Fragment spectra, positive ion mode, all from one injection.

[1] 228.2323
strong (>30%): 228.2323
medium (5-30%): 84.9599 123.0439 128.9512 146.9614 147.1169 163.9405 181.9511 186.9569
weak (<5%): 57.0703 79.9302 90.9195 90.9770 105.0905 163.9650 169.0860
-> Likely inorganic or metal-containing ion. It comes off at 196 s.

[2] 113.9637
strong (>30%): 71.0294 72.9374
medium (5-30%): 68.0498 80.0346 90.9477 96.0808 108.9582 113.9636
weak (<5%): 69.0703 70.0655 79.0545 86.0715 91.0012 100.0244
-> Likely iron adduct ion: FeC2H4NO+. This scan alone may not settle the call. It comes off at 197 s.

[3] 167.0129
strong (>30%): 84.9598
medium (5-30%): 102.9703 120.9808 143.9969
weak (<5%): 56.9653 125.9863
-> Likely inorganic or metal-containing ion. It comes off at 201 s.

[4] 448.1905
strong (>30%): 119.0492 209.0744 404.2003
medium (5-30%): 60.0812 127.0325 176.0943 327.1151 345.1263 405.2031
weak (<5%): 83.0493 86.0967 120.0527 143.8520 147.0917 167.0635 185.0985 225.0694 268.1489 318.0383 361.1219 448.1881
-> Precursor loses CO2 to 404.2003. Tentative formulas, best first: C22H30N3O5S+, score 0.65. Top candidate: [M+H]+ of C22H29N3O5S. Assuming C22H30N3O5S+: main product ions: 404.2003 C21H30N3O3S+, 345.1263 C18H21N2O3S+, 209.0744 C10H13N2OS+, 127.0325 C5H7N2S+, 119.0492 C8H7O+, 60.0812 C3H10N+. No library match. It comes off at 201 s.

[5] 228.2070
strong (>30%): 72.0811 [C4H10N+] 156.1384 [C9H18NO+ (loss of C3H8N2)] 163.9404 183.1494 [C10H19N2O+ (loss of C2H7N)]
medium (5-30%): 57.0704 [C4H9+] 81.0702 [C6H9+] 90.9768 95.0855 [C7H11+] 109.1016 [C8H13+] 128.9508 133.1014 146.9610 147.1173 154.1224 [C9H16NO+ (loss of C3H10N2)] 167.0709 181.9515 185.0697 186.1494 186.9559
weak (<5%): 123.0806 [C8H11O+] 162.2041 175.1117 204.9297
-> Best ion formula, uncertain: C12H26N3O+. It comes off at 202 s.

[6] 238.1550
strong (>30%): 194.1654 [C11H20N3+ (loss of CO2)] 238.1563 [C12H20N3O2+ (precursor)]
medium (5-30%): 87.0444 [C4H7O2+] 89.0599 90.9767 107.9670 133.0859 136.1121 [C9H14N+] 192.1500 [C11H18N3+ (loss of CH2O2)] 220.1446 [C12H18N3O+ (loss of H2O)]
weak (<5%): 53.8938 109.0653 109.1014 116.9981 117.0700 149.0604 [C9H9O2+ (loss of C3H11N3)] 156.1383 [C9H18NO+ (loss of C3H2N2O)] 179.1069 214.9857
-> Ion C12H20N3O2+, likely [M+H]+ of C12H19N3O2; structure open. It comes off at 204 s.

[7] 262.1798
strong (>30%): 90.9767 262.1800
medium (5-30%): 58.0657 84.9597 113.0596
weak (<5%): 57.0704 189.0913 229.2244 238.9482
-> Composition C16H24NO2+; not identified further. This scan alone may not settle the call. It comes off at 204 s.

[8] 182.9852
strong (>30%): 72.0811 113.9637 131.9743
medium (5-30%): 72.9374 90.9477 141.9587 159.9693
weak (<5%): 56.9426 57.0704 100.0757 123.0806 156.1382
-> Likely iron adduct ion: FeC5H7N2O2+. It comes off at 206 s.

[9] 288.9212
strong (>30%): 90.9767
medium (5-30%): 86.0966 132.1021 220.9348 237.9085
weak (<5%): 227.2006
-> Likely inorganic or metal-containing ion. It comes off at 206 s.

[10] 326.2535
strong (>30%): 59.0496 [C3H7O+] 117.0911 [C6H13O2+]
medium (5-30%): 57.0341 [C3H5O+] 175.1331 [C9H19O3+] 309.2270 [C15H33O6+ (loss of NH3)]
weak (<5%): 115.0758
-> [M+NH4]+ of C15H32O6, probably PPG (5), CC(O)COC(C)COC(C)COC(C)COC(C)CO. Likely class: Organooxygen compounds. It comes off at 206 s.
Possible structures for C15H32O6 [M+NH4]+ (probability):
PPG (5), CC(O)COC(C)COC(C)COC(C)COC(C)CO 71%
OCCCOCCCOCCCOCCCOCCCO 9%
CC(O)COCC(C)OC(C)COCC(C)OC(C)CO 3%
none of these 17%

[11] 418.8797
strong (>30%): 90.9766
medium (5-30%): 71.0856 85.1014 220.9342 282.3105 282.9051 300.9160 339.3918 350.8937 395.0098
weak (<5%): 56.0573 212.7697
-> Likely inorganic or metal-containing ion. It comes off at 209 s.

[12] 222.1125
strong (>30%): 58.0658 [C3H8N+] 90.9768 119.0492 [C8H7O+] 178.1224 [C11H16NO+ (loss of CO2)] 222.1128 [C12H16NO3+ (precursor)]
medium (5-30%): 84.9602 91.0543 [C7H7+] 105.0705 [C8H9+] 135.0441 [C8H7O2+ (loss of C4H9NO)] 163.0755 [C10H11O2+ (loss of C2H5NO)] 174.9852 176.9810 177.0075 187.7878 199.9969 204.0473
weak (<5%): 61.8899 129.9870
-> Composition C12H16NO3+; not identified further. This scan alone may not settle the call. It comes off at 209 s.
Possible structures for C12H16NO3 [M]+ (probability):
C[N+](C)(C)CC(=O)c1ccc(C(=O)O)cc1 (in silico) 9%
C[N+](C)(C)C(C(=O)O)C(=O)c1ccccc1 (in silico) 9%
none of these 82%

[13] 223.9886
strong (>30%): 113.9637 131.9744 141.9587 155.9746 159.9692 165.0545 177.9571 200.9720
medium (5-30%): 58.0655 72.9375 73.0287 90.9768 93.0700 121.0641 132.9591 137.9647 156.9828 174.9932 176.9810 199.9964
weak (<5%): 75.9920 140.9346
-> Likely inorganic or metal-containing ion. It comes off at 210 s.

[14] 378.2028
strong (>30%): 202.1225 [C13H16NO+] 226.1187 [C10H16N3O3+] 258.1448 [C11H20N3O4+]
medium (5-30%): 141.0656 [C6H9N2O2+] 216.1386 [C14H18NO+] 378.2028 [C19H28N3O5+ (precursor)]
weak (<5%): 85.0424 92.1059 112.0762 [C6H10NO+] 217.1460 259.1486
-> Best ion formula, uncertain: C19H28N3O5+. This ion alone may not settle the call. It comes off at 211 s.

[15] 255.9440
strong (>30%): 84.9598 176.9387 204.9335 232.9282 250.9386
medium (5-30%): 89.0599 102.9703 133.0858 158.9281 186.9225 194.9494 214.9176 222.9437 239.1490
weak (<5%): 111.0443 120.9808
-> Likely inorganic or metal-containing ion. It comes off at 211 s.

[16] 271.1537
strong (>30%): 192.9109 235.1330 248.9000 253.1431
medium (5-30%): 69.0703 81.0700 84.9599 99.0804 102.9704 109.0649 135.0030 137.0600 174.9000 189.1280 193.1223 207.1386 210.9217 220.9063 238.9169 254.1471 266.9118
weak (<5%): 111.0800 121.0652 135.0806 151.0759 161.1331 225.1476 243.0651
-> Ion C14H23O5+, likely [M+H]+ of C14H22O5; structure open. It comes off at 212 s.

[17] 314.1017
strong (>30%): 120.0808 [C8H10N+ phenylalanine immonium] 149.0235 [C8H5O3+ from *C(=O)c1ccccc1C(=O)O] 149.0598 [C9H9O2+ from *C(Cc1ccccc1)C(=O)O] 166.0865 [C9H12NO2+ from *NC(Cc1ccccc1)C(=O)O]
medium (5-30%): 80.9481 250.0868 [C16H12NO2+ (loss of CH2O2 + H2O)] 268.0976 [C16H14NO3+ (loss of CH2O2)]
weak (<5%): 84.9599 188.0252 232.0771 286.1078
-> [M+H]+ of C17H15NO5, probably 2-[(1-carboxy-2-phenylethyl)carbamoyl]benzoic acid, O=C(O)c1ccccc1C(=O)NC(Cc1ccccc1)C(=O)O. Likely class: Carboxylic acids and derivatives. It comes off at 213 s.
Possible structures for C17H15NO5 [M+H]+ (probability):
2-[(1-carboxy-2-phenylethyl)carbamoyl]benzoic acid, O=C(O)c1ccccc1C(=O)NC(Cc1ccccc1)C(=O)O 76%
none of these 24%

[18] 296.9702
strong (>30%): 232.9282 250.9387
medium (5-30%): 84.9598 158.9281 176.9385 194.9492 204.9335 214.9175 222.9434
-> Likely inorganic or metal-containing ion. It comes off at 213 s.

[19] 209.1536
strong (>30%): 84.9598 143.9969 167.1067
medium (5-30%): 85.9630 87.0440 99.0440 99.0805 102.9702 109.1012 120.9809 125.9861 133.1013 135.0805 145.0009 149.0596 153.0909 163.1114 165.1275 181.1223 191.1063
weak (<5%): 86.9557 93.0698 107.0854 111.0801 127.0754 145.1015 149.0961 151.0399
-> Composition C13H21O2+; not identified further. This scan alone may not settle the call. Much of the strong signal is not assigned to this ion. It comes off at 213 s.
